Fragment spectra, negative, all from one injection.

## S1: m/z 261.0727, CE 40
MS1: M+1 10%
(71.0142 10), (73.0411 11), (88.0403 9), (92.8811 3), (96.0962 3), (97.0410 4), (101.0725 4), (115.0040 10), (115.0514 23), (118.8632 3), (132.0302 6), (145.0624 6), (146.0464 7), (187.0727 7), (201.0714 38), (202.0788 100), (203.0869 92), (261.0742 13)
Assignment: Ion formula probably C9H13N2O7-. Some main peaks are unassigned, so the spectrum may be mixed. Eluted at 324 s.

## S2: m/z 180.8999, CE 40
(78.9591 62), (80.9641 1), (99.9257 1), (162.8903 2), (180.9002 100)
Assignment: Reads as inorganic or metal-containing ion. Eluted at 334 s.

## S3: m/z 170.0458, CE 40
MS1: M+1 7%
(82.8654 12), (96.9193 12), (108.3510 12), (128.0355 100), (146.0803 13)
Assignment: Ion C7H8NO4-, likely [M-H]- of C7H9NO4; structure open. Eluted at 328 s.
Assigned peaks: 128.0355 = C5H6NO3- (C2H2O lost)
Candidates for C7H9NO4 [M-H]-, with the chance of each: 1-acetyl-5-oxopyrrolidine-2-carboxylic acid, CC(=O)N1C(=O)CCC1C(=O)O 0.28; none of these 0.72

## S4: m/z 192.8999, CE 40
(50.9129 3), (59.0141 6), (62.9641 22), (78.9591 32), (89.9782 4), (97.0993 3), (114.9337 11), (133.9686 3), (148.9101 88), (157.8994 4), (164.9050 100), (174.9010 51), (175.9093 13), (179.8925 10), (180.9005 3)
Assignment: Reads as inorganic or metal-containing ion. Eluted at 334 s.

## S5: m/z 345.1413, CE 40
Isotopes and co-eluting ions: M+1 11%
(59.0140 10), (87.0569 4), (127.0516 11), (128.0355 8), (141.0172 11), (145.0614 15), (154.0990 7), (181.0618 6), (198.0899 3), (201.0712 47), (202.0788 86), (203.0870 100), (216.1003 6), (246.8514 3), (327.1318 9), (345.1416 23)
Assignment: Unknown. Eluted at 326 s.

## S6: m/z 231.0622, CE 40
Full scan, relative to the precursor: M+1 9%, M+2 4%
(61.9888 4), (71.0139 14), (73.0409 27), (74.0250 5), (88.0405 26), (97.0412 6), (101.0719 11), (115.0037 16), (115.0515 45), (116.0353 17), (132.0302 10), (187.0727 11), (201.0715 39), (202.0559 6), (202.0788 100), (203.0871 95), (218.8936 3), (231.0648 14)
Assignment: The ion is C8H11N2O6-. Some main peaks are unassigned, so the spectrum may be mixed. Eluted at 324 s.

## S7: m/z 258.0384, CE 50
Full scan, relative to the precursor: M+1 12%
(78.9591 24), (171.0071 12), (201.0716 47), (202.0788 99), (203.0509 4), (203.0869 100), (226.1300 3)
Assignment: Ion C6H13NO8P-, likely [M-H]- of C6H14NO8P; structure open. Some main peaks are unassigned, so the spectrum may be mixed. Eluted at 333 s.

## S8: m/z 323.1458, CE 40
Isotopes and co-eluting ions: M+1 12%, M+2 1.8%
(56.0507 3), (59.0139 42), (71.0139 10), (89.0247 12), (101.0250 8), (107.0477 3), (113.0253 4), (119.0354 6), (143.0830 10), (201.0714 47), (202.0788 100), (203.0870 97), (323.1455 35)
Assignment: Unknown. Eluted at 332 s.

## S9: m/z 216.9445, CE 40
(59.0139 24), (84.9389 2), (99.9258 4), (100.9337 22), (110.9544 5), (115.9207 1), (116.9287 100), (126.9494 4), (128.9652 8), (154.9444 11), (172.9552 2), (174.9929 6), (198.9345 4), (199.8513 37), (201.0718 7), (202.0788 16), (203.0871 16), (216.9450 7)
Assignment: Reads as inorganic or metal-containing ion. The spectrum may be mixed. Eluted at 332 s.

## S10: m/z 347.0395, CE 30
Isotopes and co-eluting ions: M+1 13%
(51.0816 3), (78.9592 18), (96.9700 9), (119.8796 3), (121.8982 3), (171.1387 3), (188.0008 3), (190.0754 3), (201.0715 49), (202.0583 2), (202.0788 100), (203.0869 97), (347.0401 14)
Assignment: Formula candidates: C16H16BrN2O2- 0.30; C17H12FO5S- 0.13. Eluted at 332 s.

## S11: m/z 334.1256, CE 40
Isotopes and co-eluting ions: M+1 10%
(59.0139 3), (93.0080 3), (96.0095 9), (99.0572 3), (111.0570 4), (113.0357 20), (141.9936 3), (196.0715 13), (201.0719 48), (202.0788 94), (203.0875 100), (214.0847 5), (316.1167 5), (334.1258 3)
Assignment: Unassigned. Eluted at 327 s.

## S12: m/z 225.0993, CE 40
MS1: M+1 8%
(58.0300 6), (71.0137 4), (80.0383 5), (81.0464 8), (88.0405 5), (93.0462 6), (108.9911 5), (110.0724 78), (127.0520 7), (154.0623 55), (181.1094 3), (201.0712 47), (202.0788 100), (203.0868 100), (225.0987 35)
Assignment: The ion is C9H13N4O3-. Some main peaks are unassigned, so the spectrum may be mixed. Eluted at 323 s.

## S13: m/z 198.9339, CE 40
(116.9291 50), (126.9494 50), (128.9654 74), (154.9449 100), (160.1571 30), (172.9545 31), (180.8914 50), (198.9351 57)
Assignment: Reads as inorganic or metal-containing ion. Eluted at 332 s.

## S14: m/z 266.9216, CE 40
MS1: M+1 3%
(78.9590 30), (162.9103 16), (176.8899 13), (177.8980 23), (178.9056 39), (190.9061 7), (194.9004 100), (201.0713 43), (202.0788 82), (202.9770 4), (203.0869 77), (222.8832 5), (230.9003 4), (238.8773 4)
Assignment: Reads as inorganic or metal-containing ion. Eluted at 335 s.

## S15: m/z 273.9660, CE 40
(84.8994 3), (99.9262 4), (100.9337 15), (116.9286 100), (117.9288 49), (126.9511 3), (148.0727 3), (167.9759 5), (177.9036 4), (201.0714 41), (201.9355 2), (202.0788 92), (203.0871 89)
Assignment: Reads as inorganic or metal-containing ion. The spectrum may be mixed. Eluted at 330 s.

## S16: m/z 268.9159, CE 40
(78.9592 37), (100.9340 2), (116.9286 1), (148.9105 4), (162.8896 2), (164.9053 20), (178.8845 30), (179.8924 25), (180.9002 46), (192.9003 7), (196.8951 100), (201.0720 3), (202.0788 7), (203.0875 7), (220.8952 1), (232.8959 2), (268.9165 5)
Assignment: Reads as inorganic or metal-containing ion. Eluted at 334 s.

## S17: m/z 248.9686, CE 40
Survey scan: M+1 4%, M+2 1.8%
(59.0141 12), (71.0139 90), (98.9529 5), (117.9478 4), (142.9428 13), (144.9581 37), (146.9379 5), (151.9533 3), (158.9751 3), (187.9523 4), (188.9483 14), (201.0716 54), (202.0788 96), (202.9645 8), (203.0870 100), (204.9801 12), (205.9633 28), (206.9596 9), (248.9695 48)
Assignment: Precursor loses HNCO to 205.9633, CO2 to 204.9801, C2H4O2 to 188.9483. Eluted at 322 s.

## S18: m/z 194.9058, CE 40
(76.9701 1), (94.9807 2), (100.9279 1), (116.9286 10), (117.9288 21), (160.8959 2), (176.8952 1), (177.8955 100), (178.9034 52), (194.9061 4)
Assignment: Reads as inorganic or metal-containing ion. Eluted at 332 s.

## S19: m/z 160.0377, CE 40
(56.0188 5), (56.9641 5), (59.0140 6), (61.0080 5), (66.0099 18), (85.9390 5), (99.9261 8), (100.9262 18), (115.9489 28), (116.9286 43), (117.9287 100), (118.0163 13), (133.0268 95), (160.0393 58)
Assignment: Ion formula probably C5H2N7-. The spectrum may be mixed. Eluted at 325 s.

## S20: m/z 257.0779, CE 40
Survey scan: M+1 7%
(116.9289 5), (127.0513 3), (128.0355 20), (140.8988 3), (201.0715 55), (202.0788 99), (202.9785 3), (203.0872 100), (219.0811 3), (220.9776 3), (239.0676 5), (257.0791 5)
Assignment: Ion formula probably C10H13N2O6-. Some main peaks are unassigned, so the spectrum may be mixed. Eluted at 327 s.

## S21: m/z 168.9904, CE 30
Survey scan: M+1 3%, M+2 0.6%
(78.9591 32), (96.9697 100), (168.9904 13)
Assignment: Likely Dihydroxyacetone phosphate, O=C(CO)COP(=O)(O)O (C3H7O6P, [M-H]-). Eluted at 334 s.
Assigned peaks: 78.9591 = O3P- metaphosphate; 96.9697 = H2O4P- dihydrogen phosphate; 168.9904 = C3H6O6P- precursor
Candidates for C3H7O6P [M-H]-, with the chance of each: Dihydroxyacetone phosphate, O=C(CO)COP(=O)(O)O 0.78; none of these 0.22

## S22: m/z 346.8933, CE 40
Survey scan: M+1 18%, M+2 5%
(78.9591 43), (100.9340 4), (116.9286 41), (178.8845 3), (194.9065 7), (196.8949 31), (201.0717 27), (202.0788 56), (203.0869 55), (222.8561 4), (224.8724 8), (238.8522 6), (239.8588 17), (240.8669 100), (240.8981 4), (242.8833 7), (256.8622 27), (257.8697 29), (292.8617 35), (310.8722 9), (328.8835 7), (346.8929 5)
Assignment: Reads as inorganic or metal-containing ion. Eluted at 334 s.

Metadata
Instrument: Thermo Orbitrap Exploris 120
Preparation in this study: Cells extracted with cold 80% methanol, sonicated, dried under nitrogen and reconstituted. HILIC ( Atlantis Premier BEH Z-HILIC) on Orbitrap Exploris 120, negative ESI, m/z 70-1050, MS2 HCD.
Run type: pooled QC
This injection: chromatography: HILIC; Atlantis Premier BEH Z-HILIC Column (2.1 × 100 mm, 1.7 μm); material: Colon
Study: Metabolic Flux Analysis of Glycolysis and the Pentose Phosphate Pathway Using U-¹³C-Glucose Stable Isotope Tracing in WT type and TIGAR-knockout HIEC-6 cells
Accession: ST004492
